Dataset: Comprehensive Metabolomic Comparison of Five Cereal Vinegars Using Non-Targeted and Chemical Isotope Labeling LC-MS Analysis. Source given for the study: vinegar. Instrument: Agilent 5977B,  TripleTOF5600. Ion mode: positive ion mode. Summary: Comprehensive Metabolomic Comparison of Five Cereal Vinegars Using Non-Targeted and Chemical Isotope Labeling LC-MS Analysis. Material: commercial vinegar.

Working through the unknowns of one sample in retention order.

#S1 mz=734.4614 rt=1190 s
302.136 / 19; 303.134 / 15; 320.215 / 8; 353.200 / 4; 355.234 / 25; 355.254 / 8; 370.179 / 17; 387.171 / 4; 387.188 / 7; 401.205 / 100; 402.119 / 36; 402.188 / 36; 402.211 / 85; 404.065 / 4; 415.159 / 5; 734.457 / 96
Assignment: Formula candidates: C37H69NO11P+ 0.08.

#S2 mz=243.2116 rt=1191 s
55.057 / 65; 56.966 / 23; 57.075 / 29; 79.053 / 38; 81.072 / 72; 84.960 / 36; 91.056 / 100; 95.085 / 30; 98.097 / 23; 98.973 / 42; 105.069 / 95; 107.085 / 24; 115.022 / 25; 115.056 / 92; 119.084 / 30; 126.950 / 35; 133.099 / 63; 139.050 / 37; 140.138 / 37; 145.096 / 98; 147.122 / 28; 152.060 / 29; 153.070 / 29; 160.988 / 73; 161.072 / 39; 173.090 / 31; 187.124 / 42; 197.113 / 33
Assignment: By mass alone: 95.085 C7H11+.

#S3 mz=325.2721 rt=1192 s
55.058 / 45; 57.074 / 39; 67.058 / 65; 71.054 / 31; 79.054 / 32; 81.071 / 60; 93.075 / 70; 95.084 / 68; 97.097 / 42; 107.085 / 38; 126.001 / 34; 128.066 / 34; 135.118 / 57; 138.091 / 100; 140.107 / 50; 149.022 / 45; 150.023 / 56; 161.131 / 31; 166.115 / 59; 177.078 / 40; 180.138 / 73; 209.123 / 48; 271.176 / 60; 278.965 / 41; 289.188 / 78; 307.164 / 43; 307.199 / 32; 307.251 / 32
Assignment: By mass alone: 79.054 C6H7+.

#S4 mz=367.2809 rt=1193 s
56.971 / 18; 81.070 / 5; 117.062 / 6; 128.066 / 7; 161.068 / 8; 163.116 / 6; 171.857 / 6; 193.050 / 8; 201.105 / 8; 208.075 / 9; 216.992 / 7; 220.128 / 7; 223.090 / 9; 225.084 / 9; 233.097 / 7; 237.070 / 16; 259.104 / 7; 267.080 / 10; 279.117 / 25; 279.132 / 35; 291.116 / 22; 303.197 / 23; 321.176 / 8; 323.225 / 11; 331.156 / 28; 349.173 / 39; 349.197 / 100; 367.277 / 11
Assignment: By mass alone: 81.070 C6H9+.

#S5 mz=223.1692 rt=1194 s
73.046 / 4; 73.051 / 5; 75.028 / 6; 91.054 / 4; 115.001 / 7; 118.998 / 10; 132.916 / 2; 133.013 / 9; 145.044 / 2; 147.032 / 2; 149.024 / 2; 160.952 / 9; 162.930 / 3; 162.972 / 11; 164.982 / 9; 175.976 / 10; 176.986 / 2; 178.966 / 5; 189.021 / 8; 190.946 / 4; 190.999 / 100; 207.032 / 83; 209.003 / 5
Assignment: Best ion formula, uncertain: C14H23O2+. The call may need more than this one scan. Some main peaks are unassigned, so the spectrum may be mixed.

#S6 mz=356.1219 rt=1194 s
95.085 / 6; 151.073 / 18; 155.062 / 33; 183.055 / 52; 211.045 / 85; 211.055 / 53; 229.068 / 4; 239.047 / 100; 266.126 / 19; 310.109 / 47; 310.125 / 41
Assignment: By mass alone: 95.085 C7H11+. Formula candidates: C16H20F2N3O2S+ 0.27.

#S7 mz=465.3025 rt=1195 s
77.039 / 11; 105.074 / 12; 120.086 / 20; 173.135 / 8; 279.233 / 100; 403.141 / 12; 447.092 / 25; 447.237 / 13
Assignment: Best ion formula, uncertain: C23H45O9+. This scan alone may not settle the call.

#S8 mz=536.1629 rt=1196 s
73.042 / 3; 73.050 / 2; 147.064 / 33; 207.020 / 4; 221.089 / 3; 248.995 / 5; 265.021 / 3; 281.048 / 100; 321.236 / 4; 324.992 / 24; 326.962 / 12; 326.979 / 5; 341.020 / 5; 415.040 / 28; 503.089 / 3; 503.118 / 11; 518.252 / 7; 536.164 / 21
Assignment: Reads as siloxane background ion.
